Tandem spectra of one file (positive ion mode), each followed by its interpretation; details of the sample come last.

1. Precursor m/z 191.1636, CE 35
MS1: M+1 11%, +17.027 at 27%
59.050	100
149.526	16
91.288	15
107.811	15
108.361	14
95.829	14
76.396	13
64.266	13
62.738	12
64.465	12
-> Composition C10H23O3+; not identified further. A better scan would help confirm this. Some main peaks are unassigned, so the spectrum may be mixed. Observed at 1176 s.

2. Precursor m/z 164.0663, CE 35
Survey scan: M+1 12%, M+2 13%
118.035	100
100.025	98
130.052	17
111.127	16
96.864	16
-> Probably not a sample metabolite as such: magnesium adduct ion, MgC6H10N3O+. A better scan would help confirm this. Observed at 1225 s.

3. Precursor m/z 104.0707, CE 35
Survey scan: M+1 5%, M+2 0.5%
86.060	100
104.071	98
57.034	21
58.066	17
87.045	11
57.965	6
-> Precursor loses NH3 to 87.045, H2O to 86.060, CH2O2 to 58.066. Assigned ions: 87.045 C4H7O2+, 86.060 C4H8NO+, 58.066 C3H8N+, 57.034 C3H5O+. Tentatively 3-aminoisobutanoic acid, CC(CN)C(=O)O (C4H9NO2, [M+H]+). Observed at 1207 s.
Chance of each structure for C4H9NO2 [M+H]+: 3-aminoisobutanoic acid, CC(CN)C(=O)O (0.62); something else (0.38)

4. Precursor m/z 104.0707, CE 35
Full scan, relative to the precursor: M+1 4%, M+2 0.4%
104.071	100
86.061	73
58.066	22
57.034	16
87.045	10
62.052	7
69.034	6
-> Precursor loses NH3 to 87.045, H2O to 86.061, CH2O2 to 58.066. Fragments: 87.045 C4H7O2+, 86.061 C4H8NO+, 58.066 C3H8N+, 57.034 C3H5O+. Tentatively 3-aminoisobutanoic acid, CC(CN)C(=O)O (C4H9NO2, [M+H]+). Observed at 1183 s.
Chance of each structure for C4H9NO2 [M+H]+: 3-aminoisobutanoic acid, CC(CN)C(=O)O (0.62); something else (0.38)

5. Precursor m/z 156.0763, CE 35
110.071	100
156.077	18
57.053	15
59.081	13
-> Precursor loses CH2O2 to 110.071. Ion C6H10N3O2+, likely [M+H]+ of C6H9N3O2; structure open. The spectrum may be mixed. Observed at 1218 s.
Chance of each structure for C6H9N3O2 [M+H]+: histidine, NC(Cc1c[nH]cn1)C(=O)O (0.32); Cc1ncc(N)n1CC(=O)O (in silico) (0.05); 3-(1-Pyrazolyl)-alanine, NC(Cn1cccn1)C(=O)O (0.04); something else (0.59)

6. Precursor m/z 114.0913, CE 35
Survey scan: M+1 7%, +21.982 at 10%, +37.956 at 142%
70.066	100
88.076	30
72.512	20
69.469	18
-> Fragments: 88.076 C4H10NO+, 70.066 C4H8N+. Ion C6H12NO+, likely [M+H]+ of C6H11NO; structure open. Observed at 1207 s.
Chance of each structure for C6H13NO2 [M+H-H2O]+: 4-(2-Hydroxyethyl)morpholine, OCCN1CCOCC1 (0.16); something else (0.84)

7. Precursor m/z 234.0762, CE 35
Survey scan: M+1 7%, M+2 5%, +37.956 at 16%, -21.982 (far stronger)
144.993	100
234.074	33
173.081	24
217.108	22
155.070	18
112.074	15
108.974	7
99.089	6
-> Assigned ions: 144.993 C3H6NaO3S+, 112.074 C4H11NNaO+. Tentatively C[N+](C)(CCO)CCCS(=O)(=O)[O-] (C7H17NO4S, [M+Na]+). Likely class: Organic sulfonic acids and derivatives. Observed at 1193 s.
Chance of each structure for C7H17NO4S [M+Na]+: C[N+](C)(CCO)CCCS(=O)(=O)[O-] (0.59); something else (0.41)

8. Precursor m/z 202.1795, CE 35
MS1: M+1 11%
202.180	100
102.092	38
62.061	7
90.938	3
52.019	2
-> [M+H]+ of C11H23NO2, probably 4-Hydroxy-1-(2-hydroxyethyl)-2,2,6,6-tetramethylpiperidine, CC1(C)CC(O)CC(C)(C)N1CCO. Observed at 1179 s.
Chance of each structure for C11H23NO2 [M+H]+: 4-Hydroxy-1-(2-hydroxyethyl)-2,2,6,6-tetramethylpiperidine, CC1(C)CC(O)CC(C)(C)N1CCO (0.70); something else (0.30)

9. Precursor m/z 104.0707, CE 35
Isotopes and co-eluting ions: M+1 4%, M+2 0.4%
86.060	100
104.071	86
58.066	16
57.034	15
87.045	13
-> Precursor loses NH3 to 87.045, H2O to 86.060, CH2O2 to 58.066. Main product ions: 86.060 C4H8NO+, 58.066 C3H8N+. Tentatively 3-aminoisobutanoic acid, CC(CN)C(=O)O (C4H9NO2, [M+H]+). Observed at 1231 s.
Chance of each structure for C4H9NO2 [M+H]+: 3-aminoisobutanoic acid, CC(CN)C(=O)O (0.62); something else (0.38)

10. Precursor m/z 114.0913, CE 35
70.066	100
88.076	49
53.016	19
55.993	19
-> Composition C6H12NO+; not identified further. A better scan would help confirm this. The spectrum may be mixed. Observed at 1183 s.
Chance of each structure for C6H11NO [M+H]+: 2,4,5-trimethyl-2,5-dihydro-1,3-oxazole, CC1=NC(C)OC1C (0.24); something else (0.76)

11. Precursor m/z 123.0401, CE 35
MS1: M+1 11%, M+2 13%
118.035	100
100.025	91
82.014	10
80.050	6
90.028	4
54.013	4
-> Probably not a sample metabolite as such: magnesium adduct ion, MgC4H7N2O+. Observed at 1228 s.

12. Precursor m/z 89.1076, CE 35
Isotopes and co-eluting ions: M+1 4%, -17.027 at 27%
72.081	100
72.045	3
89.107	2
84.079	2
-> Precursor loses NH3 to 72.081. Tentative composition C4H13N2+. Observed at 1211 s.
Chance of each structure for C4H12N2 [M+H]+: Putrescine, NCCCCN (0.14); 1,1-Dimethylethylenediamine, CN(C)CCN (0.05); N-Ethylethylenediamine, CCNCCN (0.04); something else (0.77)

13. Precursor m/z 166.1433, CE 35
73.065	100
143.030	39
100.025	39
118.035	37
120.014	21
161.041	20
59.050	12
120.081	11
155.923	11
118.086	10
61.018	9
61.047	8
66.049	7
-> Peaks explained: 73.065 C4H9O+, 59.050 C3H7O+. Ion C7H20NO3+, likely [M+NH4]+ of C7H16O3; structure open. Some main peaks are unassigned, so the spectrum may be mixed. The spectrum may be mixed. Observed at 1176 s.

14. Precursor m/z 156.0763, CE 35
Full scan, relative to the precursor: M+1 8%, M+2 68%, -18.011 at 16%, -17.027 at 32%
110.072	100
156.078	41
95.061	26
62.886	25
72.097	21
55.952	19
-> Precursor loses CH2O2 to 110.072. Fragments: 110.072 C5H8N3+, 95.061 C5H7N2+. Ion C6H10N3O2+, likely [M+H]+ of C6H9N3O2; structure open. Observed at 1173 s.
Chance of each structure for C6H9N3O2 [M+H]+: histidine, NC(Cc1c[nH]cn1)C(=O)O (0.38); 3-Imidazolyl-alanine, NC(Cc1ncc[nH]1)C(=O)O (0.05); Cc1ncc(N)n1CC(=O)O (in silico) (0.04); something else (0.53)

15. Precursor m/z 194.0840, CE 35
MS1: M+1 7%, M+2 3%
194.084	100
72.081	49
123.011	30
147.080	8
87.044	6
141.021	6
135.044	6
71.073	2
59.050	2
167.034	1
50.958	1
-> Peaks explained: 123.011 C3H7O3S+, 72.081 C4H10N+. Tentative composition C7H16NO3S+. Observed at 1196 s.

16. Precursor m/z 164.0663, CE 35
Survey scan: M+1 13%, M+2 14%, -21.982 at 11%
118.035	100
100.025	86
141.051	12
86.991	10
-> Probably not a sample metabolite as such: magnesium adduct ion, MgC6H10N3O+. Observed at 1200 s.

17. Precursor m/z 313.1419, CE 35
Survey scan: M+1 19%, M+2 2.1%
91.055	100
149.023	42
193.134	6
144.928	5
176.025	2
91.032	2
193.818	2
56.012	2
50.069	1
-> Fragment formulas: 149.023 C8H5O3+, 91.055 C7H7+. Likely Benzyl butyl phthalate, CCCCOC(=O)c1ccccc1C(=O)OCc1ccccc1 or a close isomer (C19H20O4, [M+H]+). Likely class: Benzene and substituted derivatives. Observed at 1225 s.
Chance of each structure for C19H20O4 [M+H]+: Benzyl butyl phthalate, CCCCOC(=O)c1ccccc1C(=O)OCc1ccccc1 (0.86); something else (0.14)

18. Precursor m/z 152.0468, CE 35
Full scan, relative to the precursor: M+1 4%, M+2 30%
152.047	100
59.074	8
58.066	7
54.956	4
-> Tentative composition C6H11KNO+. Another ion of the same compound would help confirm this. Observed at 1180 s.

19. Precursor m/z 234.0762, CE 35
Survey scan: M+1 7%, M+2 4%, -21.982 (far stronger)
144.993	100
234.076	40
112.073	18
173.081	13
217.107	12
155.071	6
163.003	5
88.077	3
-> Peaks explained: 163.003 C3H8NaO4S+, 144.993 C3H6NaO3S+, 112.073 C4H11NNaO+. Tentatively C[N+](C)(CCO)CCCS(=O)(=O)[O-] (C7H17NO4S, [M+Na]+). Likely class: Organic sulfonic acids and derivatives. Observed at 1218 s.
Chance of each structure for C7H17NO4S [M+Na]+: C[N+](C)(CCO)CCCS(=O)(=O)[O-] (0.59); something else (0.41)

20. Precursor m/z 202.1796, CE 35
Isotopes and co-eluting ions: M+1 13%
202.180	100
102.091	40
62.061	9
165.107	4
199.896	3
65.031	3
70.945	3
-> Peaks explained: 102.091 C5H12NO+, 62.061 C2H8NO+. [M+H]+ of C11H23NO2, probably 4-Hydroxy-1-(2-hydroxyethyl)-2,2,6,6-tetramethylpiperidine, CC1(C)CC(O)CC(C)(C)N1CCO. Observed at 1207 s.
Chance of each structure for C11H23NO2 [M+H]+: 4-Hydroxy-1-(2-hydroxyethyl)-2,2,6,6-tetramethylpiperidine, CC1(C)CC(O)CC(C)(C)N1CCO (0.75); something else (0.25)

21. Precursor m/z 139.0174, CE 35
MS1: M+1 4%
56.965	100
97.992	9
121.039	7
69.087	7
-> Probably not a sample metabolite as such: calcium adduct ion, CaC4H7N2O+. A better scan would help confirm this. Observed at 1225 s.

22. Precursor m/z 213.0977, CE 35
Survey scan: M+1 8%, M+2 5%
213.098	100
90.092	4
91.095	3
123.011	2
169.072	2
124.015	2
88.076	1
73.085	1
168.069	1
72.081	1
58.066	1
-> Composition C7H18NO4S+; not identified further. Likely class: Organic sulfonic acids and derivatives. The selected precursor is its M+1 isotope peak. Observed at 1196 s.

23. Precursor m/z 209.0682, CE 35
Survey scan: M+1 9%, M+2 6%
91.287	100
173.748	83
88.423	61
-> Tentative composition C8H14KN2O2+. Another ion of the same compound would help confirm this. Some main peaks are unassigned, so the spectrum may be mixed. Observed at 1203 s.

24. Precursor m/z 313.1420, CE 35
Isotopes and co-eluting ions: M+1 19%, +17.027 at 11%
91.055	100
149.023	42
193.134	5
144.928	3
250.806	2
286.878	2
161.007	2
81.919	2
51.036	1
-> Assigned ions: 149.023 C8H5O3+, 91.055 C7H7+. Likely Benzyl butyl phthalate, CCCCOC(=O)c1ccccc1C(=O)OCc1ccccc1 or a close isomer (C19H20O4, [M+H]+). Likely class: Benzene and substituted derivatives. Observed at 1193 s.
Chance of each structure for C19H20O4 [M+H]+: Benzyl butyl phthalate, CCCCOC(=O)c1ccccc1C(=O)OCc1ccccc1 (0.86); something else (0.14)

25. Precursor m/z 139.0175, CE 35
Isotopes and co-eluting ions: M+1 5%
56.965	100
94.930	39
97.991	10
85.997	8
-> Reads as inorganic or metal-containing ion. Observed at 1200 s.

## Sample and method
Sample origin: Mus musculus
Instrument: Thermo Q Exactive Orbitrap
Preparation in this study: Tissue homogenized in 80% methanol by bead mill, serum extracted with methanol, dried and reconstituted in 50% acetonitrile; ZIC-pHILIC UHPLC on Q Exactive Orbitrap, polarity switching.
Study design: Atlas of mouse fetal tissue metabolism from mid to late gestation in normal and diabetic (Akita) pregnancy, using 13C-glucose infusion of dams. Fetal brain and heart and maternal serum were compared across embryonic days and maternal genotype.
Genotype: wild type dam
Time: embryonic day 15
Material: fetal brain
Health: normal pregnancy (euglycemic)
Treatment: 13C-glucose infusion of dam for 3 hours
Title: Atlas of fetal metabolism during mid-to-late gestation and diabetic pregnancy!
